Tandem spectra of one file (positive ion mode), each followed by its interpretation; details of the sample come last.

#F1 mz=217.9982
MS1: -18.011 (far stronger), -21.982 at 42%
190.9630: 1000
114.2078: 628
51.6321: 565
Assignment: Likely inorganic or metal-containing ion. A better scan would help confirm this. Retention time: 10.7 min. Energy setting: 40.

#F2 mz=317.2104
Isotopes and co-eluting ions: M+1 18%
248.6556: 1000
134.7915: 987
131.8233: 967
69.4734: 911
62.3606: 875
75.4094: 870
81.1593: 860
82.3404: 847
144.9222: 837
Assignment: The ion is C20H29O3+. A better scan would help confirm this. Much of the strong signal is not assigned to this ion. Retention time: 10.8 min. Energy setting: 40.

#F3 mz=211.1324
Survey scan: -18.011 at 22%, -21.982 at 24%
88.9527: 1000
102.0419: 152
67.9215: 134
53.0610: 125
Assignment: Tentative composition C12H19O3+. Much of the strong signal is not assigned to this ion. Retention time: 10.7 min. Energy setting: 40.

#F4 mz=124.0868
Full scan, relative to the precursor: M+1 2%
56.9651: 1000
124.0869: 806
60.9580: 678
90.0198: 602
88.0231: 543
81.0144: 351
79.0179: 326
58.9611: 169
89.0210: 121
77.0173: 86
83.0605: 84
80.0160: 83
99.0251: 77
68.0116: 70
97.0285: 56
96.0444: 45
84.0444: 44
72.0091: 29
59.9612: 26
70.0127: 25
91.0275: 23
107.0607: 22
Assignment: Tentative composition C6H10N3+. Possibly formed in the source. Much of the strong signal is not assigned to this ion. Retention time: 10.6 min. Energy setting: 40.

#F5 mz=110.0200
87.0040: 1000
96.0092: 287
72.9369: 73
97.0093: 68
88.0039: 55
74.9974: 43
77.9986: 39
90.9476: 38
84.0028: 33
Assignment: Reads as magnesium adduct ion (MgC2H4N3O+). Retention time: 10.8 min. Energy setting: 40.

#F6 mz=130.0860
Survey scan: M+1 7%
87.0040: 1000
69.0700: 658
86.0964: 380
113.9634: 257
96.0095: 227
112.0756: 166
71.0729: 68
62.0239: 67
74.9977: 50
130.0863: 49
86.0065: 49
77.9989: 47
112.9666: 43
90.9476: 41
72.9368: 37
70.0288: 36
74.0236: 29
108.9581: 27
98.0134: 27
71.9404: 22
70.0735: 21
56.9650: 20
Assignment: Ion C6H12NO2+, likely [M+H]+ of C6H11NO2; structure open. Much of the strong signal is not assigned to this ion. Retention time: 10.9 min. Energy setting: 40.

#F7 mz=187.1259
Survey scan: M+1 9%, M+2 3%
88.0216: 1000 "C3H6NS+ loss of C6H13N"
83.0857: 240 "C6H11+ (piece *C1CCCCC1)"
118.9674: 227
119.9750: 197
187.1261: 184 "C9H19N2S+ (precursor)"
55.0547: 181 "C4H7+ loss of C5H12N2S"
84.9597: 148
56.9651: 40
105.0482: 29
60.9384: 24
135.0574: 22
Assignment: [M+H]+ of C9H18N2S, probably 3-cyclohexyl-1,1-dimethylthiourea, CN(C)C(=S)NC1CCCCC1. Retention time: 10.9 min. Energy setting: 40.
Candidates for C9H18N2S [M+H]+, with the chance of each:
- 0.72 3-cyclohexyl-1,1-dimethylthiourea, CN(C)C(=S)NC1CCCCC1
- 0.28 not listed

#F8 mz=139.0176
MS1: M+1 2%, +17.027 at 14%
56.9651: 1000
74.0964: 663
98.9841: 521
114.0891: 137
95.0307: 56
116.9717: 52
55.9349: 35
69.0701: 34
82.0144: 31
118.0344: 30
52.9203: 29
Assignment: Likely inorganic or metal-containing ion. Retention time: 10.9 min. Energy setting: 40.

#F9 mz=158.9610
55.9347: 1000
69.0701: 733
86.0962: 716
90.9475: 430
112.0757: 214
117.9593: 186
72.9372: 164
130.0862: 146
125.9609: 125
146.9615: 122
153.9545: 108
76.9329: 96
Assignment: Likely inorganic or metal-containing ion. A better scan would help confirm this. Retention time: 10.8 min. Energy setting: 40.

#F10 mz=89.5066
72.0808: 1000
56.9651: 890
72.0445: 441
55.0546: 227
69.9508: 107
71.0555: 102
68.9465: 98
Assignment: Not annotated. Retention time: 10.8 min. Energy setting: 40.

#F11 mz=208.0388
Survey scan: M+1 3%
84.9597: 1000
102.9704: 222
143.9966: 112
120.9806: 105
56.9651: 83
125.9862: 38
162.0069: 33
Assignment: Likely inorganic or metal-containing ion. Retention time: 10.8 min. Energy setting: 40.

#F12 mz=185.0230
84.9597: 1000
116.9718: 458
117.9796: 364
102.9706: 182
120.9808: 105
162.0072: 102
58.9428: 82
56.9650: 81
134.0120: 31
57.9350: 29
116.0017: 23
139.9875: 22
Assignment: Likely inorganic or metal-containing ion. The spectrum may be mixed. Retention time: 10.7 min. Energy setting: 40.

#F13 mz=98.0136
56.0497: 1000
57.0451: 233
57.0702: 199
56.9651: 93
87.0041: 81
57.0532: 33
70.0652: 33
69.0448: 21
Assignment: No annotation. The spectrum may be mixed. Retention time: 10.9 min. Energy setting: 40.

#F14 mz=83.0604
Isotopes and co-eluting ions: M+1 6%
83.0604: 1000 "C4H7N2+ (precursor)"
56.0498: 262 "C3H6N+ loss of HCN"
54.2319: 113
Assignment: Tentative composition C4H7N2+. Another ion of the same compound would help confirm this. Retention time: 10.7 min. Energy setting: 40.

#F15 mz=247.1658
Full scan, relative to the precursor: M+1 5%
124.0868: 1000 "C6H10N3+ loss of C6H9N3"
148.0866: 40 "C8H10N3+ loss of C4H9N3"
66.0342: 40
133.5737: 31
73.3776: 26
87.1539: 26
Assignment: The ion is C12H19N6+. A better scan would help confirm this. Retention time: 10.6 min. Energy setting: 40.

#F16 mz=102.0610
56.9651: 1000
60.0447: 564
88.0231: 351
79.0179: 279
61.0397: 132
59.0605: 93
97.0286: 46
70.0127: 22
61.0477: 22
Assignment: Unknown. The spectrum may be mixed. Retention time: 10.6 min. Energy setting: 40.

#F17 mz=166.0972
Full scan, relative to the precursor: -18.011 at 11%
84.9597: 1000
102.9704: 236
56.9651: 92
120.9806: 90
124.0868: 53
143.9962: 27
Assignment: Tentative composition C8H12N3O+. This spectrum alone may not be enough to confirm it. Much of the strong signal is not assigned to this ion. Retention time: 10.6 min. Energy setting: 40.

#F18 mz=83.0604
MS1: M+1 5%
83.0604: 1000 "C4H7N2+ (precursor)"
56.0499: 198 "C3H6N+ loss of HCN"
73.9507: 106
50.9017: 88
Assignment: Tentative composition C4H7N2+. Retention time: 10.9 min. Energy setting: 40.
Candidates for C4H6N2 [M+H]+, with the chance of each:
- 0.41 Fomepizole, Cc1cn[nH]c1
- 0.04 1-Methylimidazole, Cn1ccnc1
- 0.55 not listed

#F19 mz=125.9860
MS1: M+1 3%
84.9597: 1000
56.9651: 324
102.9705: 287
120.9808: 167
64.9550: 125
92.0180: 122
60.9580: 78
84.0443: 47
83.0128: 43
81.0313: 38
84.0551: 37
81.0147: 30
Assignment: Likely inorganic or metal-containing ion. Retention time: 10.7 min. Energy setting: 40.

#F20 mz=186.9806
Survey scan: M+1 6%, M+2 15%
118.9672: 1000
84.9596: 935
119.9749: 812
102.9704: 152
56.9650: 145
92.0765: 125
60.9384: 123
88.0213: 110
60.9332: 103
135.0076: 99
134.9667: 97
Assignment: Likely inorganic or metal-containing ion. Retention time: 10.8 min. Energy setting: 40.

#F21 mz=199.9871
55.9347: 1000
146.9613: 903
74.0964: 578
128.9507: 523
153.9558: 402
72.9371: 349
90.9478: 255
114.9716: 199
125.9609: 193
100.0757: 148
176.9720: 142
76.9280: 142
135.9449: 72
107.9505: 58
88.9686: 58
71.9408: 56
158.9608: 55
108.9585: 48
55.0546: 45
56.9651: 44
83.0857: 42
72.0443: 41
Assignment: Likely inorganic or metal-containing ion. Retention time: 10.7 min. Energy setting: 40.

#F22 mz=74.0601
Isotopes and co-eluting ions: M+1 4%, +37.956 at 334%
74.0599: 1000 "C3H8NO+ (precursor)"
56.0498: 381 "C3H6N+ loss of H2O"
57.0339: 28 "C3H5O+ loss of NH3"
Assignment: Tentatively Aminoacetone, CC(=O)CN (C3H7NO, [M+H]+). Retention time: 10.7 min. Energy setting: 40.
Candidates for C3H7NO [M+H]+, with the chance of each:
- 0.52 Aminoacetone, CC(=O)CN
- 0.48 not listed

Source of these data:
Sample origin: Canis lupus familiaris
Instrument: Thermo Q Exactive Orbitrap
Material: serum
Run details: chromatography: Reversed phase; ACE Excel 2 C18-PFP (100 x 2.1mm, 2um)
Project: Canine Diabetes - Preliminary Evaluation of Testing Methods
